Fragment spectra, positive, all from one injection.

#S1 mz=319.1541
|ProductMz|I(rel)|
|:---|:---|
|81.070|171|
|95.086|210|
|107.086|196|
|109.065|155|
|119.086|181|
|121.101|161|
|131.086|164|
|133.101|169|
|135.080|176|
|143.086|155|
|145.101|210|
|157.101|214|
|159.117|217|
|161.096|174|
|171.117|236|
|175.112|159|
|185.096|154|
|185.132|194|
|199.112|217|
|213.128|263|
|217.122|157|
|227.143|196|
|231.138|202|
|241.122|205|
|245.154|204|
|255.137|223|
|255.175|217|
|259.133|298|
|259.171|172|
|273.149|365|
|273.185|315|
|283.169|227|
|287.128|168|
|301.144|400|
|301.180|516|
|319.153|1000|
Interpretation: Ion formula C18H23O5+; adduct and structure open. (p = 1.00). Observed at 457 s.
Fragment ions: 81.070 = C6H9+; 95.086 = C7H11+; 107.086 = C8H11+; 109.065 = C7H9O+; 119.086 = C9H11+; 121.101 = C9H13+; 131.086 = C10H11+; 133.101 = C10H13+; 135.080 = C9H11O+; 143.086 = C11H11+; 145.101 = C11H13+; 157.101 = C12H13+; 159.117 = C12H15+; 161.096 = C11H13O+; 171.117 = C13H15+; 175.112 = C12H15O+; 185.096 = C13H13O+; 185.132 = C14H17+; 199.112 = C14H15O+; 213.128 = C15H17O+; 217.122 = C14H17O2+; 227.143 = C16H19O+ (C2H4O4 lost); 231.138 = C15H19O2+ (C3H4O3 lost); 241.122 = C16H17O2+ (C2H6O3 lost); 245.154 = C16H21O2+ (C2H2O3 lost); 255.137 = C17H19O2+ (CH2O2 + H2O lost); 259.133 = C16H19O3+ (C2H4O2 lost); 273.149 = C17H21O3+ (CH2O2 lost); 287.128 = C17H19O4+ (CH4O lost); 301.144 = C18H21O4+ (H2O lost); 319.153 = C18H23O5+ (precursor)

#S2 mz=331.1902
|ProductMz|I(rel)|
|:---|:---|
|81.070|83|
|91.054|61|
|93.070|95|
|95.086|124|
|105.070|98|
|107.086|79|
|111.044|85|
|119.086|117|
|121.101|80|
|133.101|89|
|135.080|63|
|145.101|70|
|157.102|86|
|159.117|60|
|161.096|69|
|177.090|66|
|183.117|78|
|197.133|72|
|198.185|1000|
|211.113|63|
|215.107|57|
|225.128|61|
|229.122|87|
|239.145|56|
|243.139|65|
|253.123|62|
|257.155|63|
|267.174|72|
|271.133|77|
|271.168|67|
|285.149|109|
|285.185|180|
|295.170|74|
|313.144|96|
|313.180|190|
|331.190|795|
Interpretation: Ion formula C20H27O4+; adduct and structure open. Observed at 461 s.

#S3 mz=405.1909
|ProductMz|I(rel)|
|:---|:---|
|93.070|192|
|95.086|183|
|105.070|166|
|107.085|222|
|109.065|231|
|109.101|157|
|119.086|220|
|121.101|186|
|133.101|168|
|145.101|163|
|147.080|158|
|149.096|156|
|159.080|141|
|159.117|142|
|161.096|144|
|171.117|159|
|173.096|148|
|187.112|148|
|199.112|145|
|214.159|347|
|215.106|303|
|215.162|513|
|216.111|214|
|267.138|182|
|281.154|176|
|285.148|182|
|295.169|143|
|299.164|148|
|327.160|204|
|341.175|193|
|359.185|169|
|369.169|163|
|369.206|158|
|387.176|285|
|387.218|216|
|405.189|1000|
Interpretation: Ion C22H29O7+, likely [M+H]+ of C22H28O7; structure open. (p = 0.85). Observed at 463 s.
Fragment ions: 93.070 = C7H9+; 95.086 = C7H11+; 105.070 = C8H9+; 107.085 = C8H11+; 109.065 = C7H9O+; 109.101 = C8H13+; 119.086 = C9H11+; 121.101 = C9H13+; 133.101 = C10H13+; 145.101 = C11H13+; 147.080 = C10H11O+; 149.096 = C10H13O+; 159.080 = C11H11O+; 159.117 = C12H15+; 161.096 = C11H13O+; 171.117 = C13H15+; 173.096 = C12H13O+; 187.112 = C13H15O+; 199.112 = C14H15O+; 215.106 = C14H15O2+; 267.138 = C18H19O2+; 281.154 = C19H21O2+; 285.148 = C18H21O3+; 295.169 = C20H23O2+; 299.164 = C19H23O3+; 327.160 = C20H23O4+ (C2H6O3 lost); 341.175 = C21H25O4+ (CH2O2 + H2O lost); 359.185 = C21H27O5+ (CH2O2 lost); 369.169 = C22H25O5+ (2 H2O lost); 405.189 = C22H29O7+ (precursor)

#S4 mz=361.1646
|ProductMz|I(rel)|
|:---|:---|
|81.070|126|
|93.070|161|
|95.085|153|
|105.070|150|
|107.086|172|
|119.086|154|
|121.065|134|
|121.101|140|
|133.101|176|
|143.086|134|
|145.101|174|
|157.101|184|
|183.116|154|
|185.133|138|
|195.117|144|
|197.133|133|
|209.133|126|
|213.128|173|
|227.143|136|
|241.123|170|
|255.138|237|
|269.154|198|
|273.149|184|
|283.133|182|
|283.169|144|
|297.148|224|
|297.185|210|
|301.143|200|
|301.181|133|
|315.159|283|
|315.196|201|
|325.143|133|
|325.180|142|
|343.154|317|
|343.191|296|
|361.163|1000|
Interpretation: Ion C20H25O6+, likely [M+H]+ of C20H24O6; structure open. (p = 0.76). Observed at 463 s.
Fragment ions: 81.070 = C6H9+; 93.070 = C7H9+; 95.085 = C7H11+; 105.070 = C8H9+; 107.086 = C8H11+; 119.086 = C9H11+; 121.065 = C8H9O+; 121.101 = C9H13+; 133.101 = C10H13+; 143.086 = C11H11+; 145.101 = C11H13+; 157.101 = C12H13+; 183.116 = C14H15+; 185.133 = C14H17+; 195.117 = C15H15+; 197.133 = C15H17+; 209.133 = C16H17+; 213.128 = C15H17O+; 227.143 = C16H19O+; 241.123 = C16H17O2+; 255.138 = C17H19O2+; 269.154 = C18H21O2+ (C2H4O4 lost); 273.149 = C17H21O3+ (C3H4O3 lost); 283.133 = C18H19O3+ (C2H6O3 lost); 283.169 = C19H23O2+ (CH2O4 lost); 297.148 = C19H21O3+ (CH2O2 + H2O lost); 301.143 = C18H21O4+ (C2H4O2 lost); 315.159 = C19H23O4+ (CH2O2 lost); 325.143 = C20H21O4+ (2 H2O lost); 343.154 = C20H23O5+ (H2O lost); 361.163 = C20H25O6+ (precursor)

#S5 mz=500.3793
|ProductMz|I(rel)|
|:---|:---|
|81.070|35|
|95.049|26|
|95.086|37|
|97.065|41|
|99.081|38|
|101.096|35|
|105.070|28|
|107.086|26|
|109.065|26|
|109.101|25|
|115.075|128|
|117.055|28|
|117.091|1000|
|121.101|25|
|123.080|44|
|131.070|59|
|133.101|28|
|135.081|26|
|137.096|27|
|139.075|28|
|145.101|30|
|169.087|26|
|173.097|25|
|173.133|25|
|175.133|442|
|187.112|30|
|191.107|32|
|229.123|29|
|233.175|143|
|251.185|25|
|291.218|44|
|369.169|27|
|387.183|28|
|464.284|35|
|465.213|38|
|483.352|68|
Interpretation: [M+NH4]+ of C24H50O9, probably PPG (8), CC(O)COC(C)COC(C)COC(C)COC(C)COC(C)COC(C)COC(C)CO. (p = 0.74). Observed at 466 s.
Structure candidates for C24H50O9 [M+NH4]+, most likely first: 0.74 PPG (8), CC(O)COC(C)COC(C)COC(C)COC(C)COC(C)COC(C)COC(C)CO; 0.05 OCCCOCCCOCCCOCCCOCCCOCCCOCCCOCCCO; 0.04 CC(O)COC(C)COC(C)COC(C)COCC(C)OCC(C)OCC(C)OCC(C)O; 0.17 something else
Fragment ions: 97.065 = C6H9O+; 115.075 = C6H11O2+; 117.091 = C6H13O2+; 123.080 = C8H11O+; 131.070 = C6H11O3+; 175.133 = C9H19O3+; 233.175 = C12H25O4+; 483.352 = C24H51O9+ (NH3 lost)

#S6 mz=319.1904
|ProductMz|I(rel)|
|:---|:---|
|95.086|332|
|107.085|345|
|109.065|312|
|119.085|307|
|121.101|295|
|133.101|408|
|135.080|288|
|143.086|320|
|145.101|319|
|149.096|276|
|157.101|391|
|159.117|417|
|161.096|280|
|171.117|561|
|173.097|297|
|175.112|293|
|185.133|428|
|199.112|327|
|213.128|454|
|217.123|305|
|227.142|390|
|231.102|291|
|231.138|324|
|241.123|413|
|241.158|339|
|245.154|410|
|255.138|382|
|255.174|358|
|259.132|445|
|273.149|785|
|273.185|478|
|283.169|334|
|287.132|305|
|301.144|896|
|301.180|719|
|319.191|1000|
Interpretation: Ion formula C19H27O4+; adduct and structure open. (p = 1.00). Observed at 470 s.
Fragment ions: 95.086 = C7H11+; 107.085 = C8H11+; 109.065 = C7H9O+; 119.085 = C9H11+; 121.101 = C9H13+; 133.101 = C10H13+; 135.080 = C9H11O+; 143.086 = C11H11+; 145.101 = C11H13+; 149.096 = C10H13O+; 157.101 = C12H13+; 159.117 = C12H15+; 161.096 = C11H13O+; 171.117 = C13H15+; 173.097 = C12H13O+; 175.112 = C12H15O+; 185.133 = C14H17+; 199.112 = C14H15O+; 213.128 = C15H17O+; 217.123 = C14H17O2+; 227.142 = C16H19O+ (C3H8O3 lost); 231.102 = C14H15O3+ (C5H12O lost); 231.138 = C15H19O2+ (C4H8O2 lost); 241.123 = C16H17O2+ (C3H10O2 lost); 241.158 = C17H21O+ (C2H6O3 lost); 245.154 = C16H21O2+ (C3H6O2 lost); 255.138 = C17H19O2+ (C2H8O2 lost); 255.174 = C18H23O+ (CH2O2 + H2O lost); 259.132 = C16H19O3+ (C3H8O lost); 273.149 = C17H21O3+ (C2H6O lost); 273.185 = C18H25O2+ (CH2O2 lost); 283.169 = C19H23O2+ (2 H2O lost); 301.180 = C19H25O3+ (H2O lost); 319.191 = C19H27O4+ (precursor)

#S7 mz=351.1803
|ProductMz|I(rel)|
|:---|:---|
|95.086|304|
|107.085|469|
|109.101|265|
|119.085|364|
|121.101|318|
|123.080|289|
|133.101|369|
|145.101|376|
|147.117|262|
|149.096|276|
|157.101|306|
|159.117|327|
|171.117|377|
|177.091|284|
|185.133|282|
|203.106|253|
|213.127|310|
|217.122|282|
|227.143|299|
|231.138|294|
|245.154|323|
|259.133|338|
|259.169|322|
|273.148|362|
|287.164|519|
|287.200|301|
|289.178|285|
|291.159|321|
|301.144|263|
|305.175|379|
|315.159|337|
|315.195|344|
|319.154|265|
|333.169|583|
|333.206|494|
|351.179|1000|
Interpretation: Ion C19H27O6+, likely [M+H]+ of C19H26O6; structure open. (p = 0.87). Observed at 472 s.
Fragment ions: 95.086 = C7H11+; 107.085 = C8H11+; 109.101 = C8H13+; 119.085 = C9H11+; 121.101 = C9H13+; 123.080 = C8H11O+; 133.101 = C10H13+; 145.101 = C11H13+; 147.117 = C11H15+; 149.096 = C10H13O+; 157.101 = C12H13+; 159.117 = C12H15+; 171.117 = C13H15+; 177.091 = C11H13O2+; 185.133 = C14H17+; 203.106 = C13H15O2+; 213.127 = C15H17O+; 217.122 = C14H17O2+; 227.143 = C16H19O+; 231.138 = C15H19O2+; 245.154 = C16H21O2+; 259.133 = C16H19O3+ (C3H8O3 lost); 259.169 = C17H23O2+ (C2H4O4 lost); 273.148 = C17H21O3+ (C2H6O3 lost); 287.164 = C18H23O3+ (CH2O2 + H2O lost); 291.159 = C17H23O4+ (C2H4O2 lost); 301.144 = C18H21O4+ (CH6O2 lost); 305.175 = C18H25O4+ (CH2O2 lost); 315.159 = C19H23O4+ (2 H2O lost); 319.154 = C18H23O5+ (CH4O lost); 333.169 = C19H25O5+ (H2O lost); 351.179 = C19H27O6+ (precursor)

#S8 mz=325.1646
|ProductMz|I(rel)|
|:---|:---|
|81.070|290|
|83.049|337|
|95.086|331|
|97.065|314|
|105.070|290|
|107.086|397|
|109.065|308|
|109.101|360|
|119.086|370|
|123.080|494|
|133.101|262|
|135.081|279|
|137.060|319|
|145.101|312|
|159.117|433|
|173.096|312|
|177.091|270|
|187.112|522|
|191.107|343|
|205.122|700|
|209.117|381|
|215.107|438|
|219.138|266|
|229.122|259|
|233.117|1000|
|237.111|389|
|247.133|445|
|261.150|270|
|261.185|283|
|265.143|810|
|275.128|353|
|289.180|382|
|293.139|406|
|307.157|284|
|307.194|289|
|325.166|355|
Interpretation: Ion C17H25O6+, likely [M+H]+ of C17H24O6; structure open. (p = 0.83). Observed at 482 s.
Fragment ions: 81.070 = C6H9+; 83.049 = C5H7O+; 95.086 = C7H11+; 97.065 = C6H9O+; 105.070 = C8H9+; 107.086 = C8H11+; 109.065 = C7H9O+; 109.101 = C8H13+; 119.086 = C9H11+; 123.080 = C8H11O+; 133.101 = C10H13+; 135.081 = C9H11O+; 137.060 = C8H9O2+; 145.101 = C11H13+; 159.117 = C12H15+; 173.096 = C12H13O+; 177.091 = C11H13O2+; 187.112 = C13H15O+; 191.107 = C12H15O2+; 205.122 = C13H17O2+; 209.117 = C12H17O3+; 215.107 = C14H15O2+; 219.138 = C14H19O2+; 229.122 = C15H17O2+ (C2H8O4 lost); 233.117 = C14H17O3+ (C3H8O3 lost); 247.133 = C15H19O3+ (C2H6O3 lost); 265.143 = C15H21O4+ (C2H4O2 lost); 275.128 = C16H19O4+ (CH6O2 lost); 293.139 = C16H21O5+ (CH4O lost); 325.166 = C17H25O6+ (precursor)

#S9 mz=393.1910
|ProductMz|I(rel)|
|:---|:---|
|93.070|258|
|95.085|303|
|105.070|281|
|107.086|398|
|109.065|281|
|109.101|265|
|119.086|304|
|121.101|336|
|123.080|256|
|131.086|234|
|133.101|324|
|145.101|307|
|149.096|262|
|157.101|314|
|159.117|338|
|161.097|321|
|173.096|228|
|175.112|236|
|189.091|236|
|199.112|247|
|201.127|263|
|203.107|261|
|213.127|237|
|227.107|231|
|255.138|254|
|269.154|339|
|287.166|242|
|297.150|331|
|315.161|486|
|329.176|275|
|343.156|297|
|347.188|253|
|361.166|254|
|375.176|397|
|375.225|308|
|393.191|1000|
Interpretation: Ion C21H29O7+, likely [M+H]+ of C21H28O7; structure open. (p = 0.86). Observed at 483 s.
Fragment ions: 93.070 = C7H9+; 95.085 = C7H11+; 105.070 = C8H9+; 107.086 = C8H11+; 109.065 = C7H9O+; 109.101 = C8H13+; 119.086 = C9H11+; 121.101 = C9H13+; 123.080 = C8H11O+; 131.086 = C10H11+; 133.101 = C10H13+; 145.101 = C11H13+; 149.096 = C10H13O+; 157.101 = C12H13+; 159.117 = C12H15+; 161.097 = C11H13O+; 173.096 = C12H13O+; 175.112 = C12H15O+; 189.091 = C12H13O2+; 199.112 = C14H15O+; 201.127 = C14H17O+; 203.107 = C13H15O2+; 213.127 = C15H17O+; 227.107 = C15H15O2+; 255.138 = C17H19O2+; 269.154 = C18H21O2+; 393.191 = C21H29O7+ (precursor)

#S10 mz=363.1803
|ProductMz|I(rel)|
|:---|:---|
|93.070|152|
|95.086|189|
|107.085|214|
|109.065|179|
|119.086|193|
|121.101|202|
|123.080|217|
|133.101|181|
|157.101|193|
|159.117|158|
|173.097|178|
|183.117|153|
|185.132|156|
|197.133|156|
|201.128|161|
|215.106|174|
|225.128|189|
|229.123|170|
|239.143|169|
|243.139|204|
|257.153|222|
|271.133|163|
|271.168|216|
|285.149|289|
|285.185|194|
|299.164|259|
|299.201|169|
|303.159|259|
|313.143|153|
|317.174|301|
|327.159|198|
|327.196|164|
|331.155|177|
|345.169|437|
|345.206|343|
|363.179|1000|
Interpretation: Ion C20H27O6+, likely [M+H]+ of C20H26O6; structure open. (p = 0.71). Observed at 487 s.
Fragment ions: 93.070 = C7H9+; 95.086 = C7H11+; 107.085 = C8H11+; 109.065 = C7H9O+; 119.086 = C9H11+; 121.101 = C9H13+; 123.080 = C8H11O+; 133.101 = C10H13+; 157.101 = C12H13+; 159.117 = C12H15+; 173.097 = C12H13O+; 183.117 = C14H15+; 185.132 = C14H17+; 197.133 = C15H17+; 201.128 = C14H17O+; 215.106 = C14H15O2+; 225.128 = C16H17O+; 229.123 = C15H17O2+; 239.143 = C17H19O+; 243.139 = C16H19O2+; 257.153 = C17H21O2+; 271.133 = C17H19O3+ (C3H8O3 lost); 285.149 = C18H21O3+ (C2H6O3 lost); 285.185 = C19H25O2+ (CH2O4 lost); 299.164 = C19H23O3+ (CH2O2 + H2O lost); 303.159 = C18H23O4+ (C2H4O2 lost); 313.143 = C19H21O4+ (CH6O2 lost); 317.174 = C19H25O4+ (CH2O2 lost); 327.159 = C20H23O4+ (2 H2O lost); 331.155 = C19H23O5+ (CH4O lost); 345.169 = C20H25O5+ (H2O lost); 363.179 = C20H27O6+ (precursor)

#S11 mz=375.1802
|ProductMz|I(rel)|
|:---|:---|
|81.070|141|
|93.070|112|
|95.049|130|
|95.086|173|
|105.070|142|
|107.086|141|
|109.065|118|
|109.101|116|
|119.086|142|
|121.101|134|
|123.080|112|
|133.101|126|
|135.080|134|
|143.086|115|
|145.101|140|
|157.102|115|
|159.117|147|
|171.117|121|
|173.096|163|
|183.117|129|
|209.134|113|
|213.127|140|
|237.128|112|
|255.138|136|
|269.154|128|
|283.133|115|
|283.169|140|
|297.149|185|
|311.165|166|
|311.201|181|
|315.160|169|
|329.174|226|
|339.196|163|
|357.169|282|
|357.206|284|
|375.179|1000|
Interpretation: Ion formula C21H27O6+; adduct and structure open. (p = 1.00). Observed at 488 s.
Fragment ions: 81.070 = C6H9+; 93.070 = C7H9+; 95.049 = C6H7O+; 95.086 = C7H11+; 105.070 = C8H9+; 107.086 = C8H11+; 109.065 = C7H9O+; 109.101 = C8H13+; 119.086 = C9H11+; 121.101 = C9H13+; 123.080 = C8H11O+; 133.101 = C10H13+; 135.080 = C9H11O+; 143.086 = C11H11+; 145.101 = C11H13+; 157.102 = C12H13+; 159.117 = C12H15+; 171.117 = C13H15+; 173.096 = C12H13O+; 183.117 = C14H15+; 209.134 = C16H17+; 213.127 = C15H17O+; 237.128 = C17H17O+; 255.138 = C17H19O2+; 269.154 = C18H21O2+; 283.133 = C18H19O3+ (C3H8O3 lost); 283.169 = C19H23O2+ (C2H4O4 lost); 297.149 = C19H21O3+ (C2H6O3 lost); 311.165 = C20H23O3+ (CH2O2 + H2O lost); 315.160 = C19H23O4+ (C2H4O2 lost); 329.174 = C20H25O4+ (CH2O2 lost); 357.169 = C21H25O5+ (H2O lost); 375.179 = C21H27O6+ (precursor)

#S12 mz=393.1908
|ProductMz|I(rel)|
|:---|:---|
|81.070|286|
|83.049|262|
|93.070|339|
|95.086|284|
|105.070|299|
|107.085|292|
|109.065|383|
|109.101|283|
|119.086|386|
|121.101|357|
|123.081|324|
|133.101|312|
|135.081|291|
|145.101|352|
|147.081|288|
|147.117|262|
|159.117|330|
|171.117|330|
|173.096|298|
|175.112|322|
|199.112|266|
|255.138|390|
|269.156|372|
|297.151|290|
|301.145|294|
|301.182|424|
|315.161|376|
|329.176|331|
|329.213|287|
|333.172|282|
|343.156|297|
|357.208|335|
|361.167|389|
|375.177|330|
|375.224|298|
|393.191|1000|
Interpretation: Best ion formula, uncertain: C21H29O7+. (p = 0.82). Observed at 492 s.
Fragment ions: 81.070 = C6H9+; 83.049 = C5H7O+; 93.070 = C7H9+; 95.086 = C7H11+; 105.070 = C8H9+; 107.085 = C8H11+; 109.065 = C7H9O+; 109.101 = C8H13+; 119.086 = C9H11+; 121.101 = C9H13+; 123.081 = C8H11O+; 133.101 = C10H13+; 135.081 = C9H11O+; 145.101 = C11H13+; 147.081 = C10H11O+; 147.117 = C11H15+; 159.117 = C12H15+; 171.117 = C13H15+; 173.096 = C12H13O+; 175.112 = C12H15O+; 199.112 = C14H15O+; 255.138 = C17H19O2+; 393.191 = C21H29O7+ (precursor)

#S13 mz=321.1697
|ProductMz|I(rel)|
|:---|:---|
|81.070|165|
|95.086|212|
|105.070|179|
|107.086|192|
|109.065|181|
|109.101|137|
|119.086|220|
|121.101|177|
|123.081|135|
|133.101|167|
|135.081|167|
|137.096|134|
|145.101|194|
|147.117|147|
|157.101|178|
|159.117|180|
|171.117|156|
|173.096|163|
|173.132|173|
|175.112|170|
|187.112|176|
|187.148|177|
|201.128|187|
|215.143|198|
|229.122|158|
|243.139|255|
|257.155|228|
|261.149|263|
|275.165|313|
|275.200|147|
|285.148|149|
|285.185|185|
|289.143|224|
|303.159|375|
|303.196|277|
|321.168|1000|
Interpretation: Ion C18H25O5+, likely [M+H]+ of C18H24O5; structure open. (p = 0.89). Observed at 496 s.
Fragment ions: 81.070 = C6H9+; 95.086 = C7H11+; 105.070 = C8H9+; 107.086 = C8H11+; 109.065 = C7H9O+; 109.101 = C8H13+; 119.086 = C9H11+; 121.101 = C9H13+; 123.081 = C8H11O+; 133.101 = C10H13+; 135.081 = C9H11O+; 137.096 = C9H13O+; 145.101 = C11H13+; 147.117 = C11H15+; 157.101 = C12H13+; 159.117 = C12H15+; 171.117 = C13H15+; 173.096 = C12H13O+; 173.132 = C13H17+; 175.112 = C12H15O+; 187.112 = C13H15O+; 187.148 = C14H19+; 201.128 = C14H17O+; 215.143 = C15H19O+; 229.122 = C15H17O2+ (C3H8O3 lost); 243.139 = C16H19O2+ (C2H6O3 lost); 261.149 = C16H21O3+ (C2H4O2 lost); 275.165 = C17H23O3+ (CH2O2 lost); 285.148 = C18H21O3+ (2 H2O lost); 289.143 = C17H21O4+ (CH4O lost); 303.159 = C18H23O4+ (H2O lost); 321.168 = C18H25O5+ (precursor)

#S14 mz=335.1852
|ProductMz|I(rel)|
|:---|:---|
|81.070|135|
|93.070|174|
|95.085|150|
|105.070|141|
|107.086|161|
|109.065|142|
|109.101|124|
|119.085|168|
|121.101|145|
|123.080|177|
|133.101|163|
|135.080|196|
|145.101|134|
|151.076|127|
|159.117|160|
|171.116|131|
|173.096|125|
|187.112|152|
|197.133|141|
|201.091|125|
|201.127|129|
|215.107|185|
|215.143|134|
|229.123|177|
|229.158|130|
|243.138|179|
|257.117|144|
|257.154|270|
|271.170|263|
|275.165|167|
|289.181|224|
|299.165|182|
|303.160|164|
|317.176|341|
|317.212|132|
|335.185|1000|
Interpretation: Ion formula C19H27O5+; adduct and structure open. (p = 1.00). Observed at 497 s.
Fragment ions: 81.070 = C6H9+; 93.070 = C7H9+; 95.085 = C7H11+; 105.070 = C8H9+; 107.086 = C8H11+; 109.065 = C7H9O+; 109.101 = C8H13+; 119.085 = C9H11+; 121.101 = C9H13+; 123.080 = C8H11O+; 133.101 = C10H13+; 135.080 = C9H11O+; 145.101 = C11H13+; 151.076 = C9H11O2+; 159.117 = C12H15+; 171.116 = C13H15+; 173.096 = C12H13O+; 187.112 = C13H15O+; 197.133 = C15H17+; 201.091 = C13H13O2+; 201.127 = C14H17O+; 215.107 = C14H15O2+; 215.143 = C15H19O+; 229.123 = C15H17O2+; 229.158 = C16H21O+; 243.138 = C16H19O2+ (C3H8O3 lost); 257.117 = C16H17O3+ (C3H10O2 lost); 257.154 = C17H21O2+ (C2H6O3 lost); 271.170 = C18H23O2+ (CH2O2 + H2O lost); 275.165 = C17H23O3+ (C2H4O2 lost); 289.181 = C18H25O3+ (CH2O2 lost); 299.165 = C19H23O3+ (2 H2O lost); 303.160 = C18H23O4+ (CH4O lost); 335.185 = C19H27O5+ (precursor)

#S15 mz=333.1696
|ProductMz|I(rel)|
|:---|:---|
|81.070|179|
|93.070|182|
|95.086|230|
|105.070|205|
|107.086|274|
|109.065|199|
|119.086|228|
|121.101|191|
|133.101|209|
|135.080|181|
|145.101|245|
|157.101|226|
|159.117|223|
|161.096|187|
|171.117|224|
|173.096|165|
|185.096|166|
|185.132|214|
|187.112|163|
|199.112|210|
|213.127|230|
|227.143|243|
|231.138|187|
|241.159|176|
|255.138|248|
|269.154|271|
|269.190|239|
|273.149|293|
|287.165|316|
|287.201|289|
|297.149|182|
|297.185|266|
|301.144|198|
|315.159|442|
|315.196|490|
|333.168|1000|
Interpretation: Ion formula C19H25O5+; adduct and structure open. (p = 1.00). Observed at 498 s.
Fragment ions: 81.070 = C6H9+; 93.070 = C7H9+; 95.086 = C7H11+; 105.070 = C8H9+; 107.086 = C8H11+; 109.065 = C7H9O+; 119.086 = C9H11+; 121.101 = C9H13+; 133.101 = C10H13+; 135.080 = C9H11O+; 145.101 = C11H13+; 157.101 = C12H13+; 159.117 = C12H15+; 161.096 = C11H13O+; 171.117 = C13H15+; 173.096 = C12H13O+; 185.096 = C13H13O+; 185.132 = C14H17+; 187.112 = C13H15O+; 199.112 = C14H15O+; 213.127 = C15H17O+; 227.143 = C16H19O+; 231.138 = C15H19O2+; 241.159 = C17H21O+ (C2H4O4 lost); 255.138 = C17H19O2+ (C2H6O3 lost); 269.154 = C18H21O2+ (CH2O2 + H2O lost); 273.149 = C17H21O3+ (C2H4O2 lost); 287.165 = C18H23O3+ (CH2O2 lost); 297.149 = C19H21O3+ (2 H2O lost); 301.144 = C18H21O4+ (CH4O lost); 315.159 = C19H23O4+ (H2O lost); 333.168 = C19H25O5+ (precursor)

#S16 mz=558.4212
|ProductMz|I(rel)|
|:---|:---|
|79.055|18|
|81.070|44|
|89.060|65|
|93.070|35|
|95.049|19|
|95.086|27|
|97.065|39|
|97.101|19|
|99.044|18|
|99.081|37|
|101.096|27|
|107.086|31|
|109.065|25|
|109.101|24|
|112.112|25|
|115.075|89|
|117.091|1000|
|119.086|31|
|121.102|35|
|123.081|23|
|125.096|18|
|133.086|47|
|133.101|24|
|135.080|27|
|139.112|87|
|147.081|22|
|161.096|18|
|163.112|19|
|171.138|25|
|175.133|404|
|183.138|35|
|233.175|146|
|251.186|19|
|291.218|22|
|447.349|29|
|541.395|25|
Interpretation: Tentatively PPG (9), CC(O)COC(C)COC(C)COC(C)COC(C)COC(C)COC(C)COC(C)COC(C)CO (C27H56O10, [M+NH4]+). Class: Organooxygen compounds. (p = 0.64). Observed at 502 s.
Structure candidates for C27H56O10 [M+NH4]+, most likely first: 0.64 PPG (9), CC(O)COC(C)COC(C)COC(C)COC(C)COC(C)COC(C)COC(C)COC(C)CO; 0.36 something else
Fragment ions: 81.070 = C6H9+; 89.060 = C4H9O2+; 115.075 = C6H11O2+; 117.091 = C6H13O2+; 133.086 = C6H13O3+; 139.112 = C9H15O+; 175.133 = C9H19O3+; 233.175 = C12H25O4+

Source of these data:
Source given for the study: environmental samples
Acquired on: Q Exactive
Material: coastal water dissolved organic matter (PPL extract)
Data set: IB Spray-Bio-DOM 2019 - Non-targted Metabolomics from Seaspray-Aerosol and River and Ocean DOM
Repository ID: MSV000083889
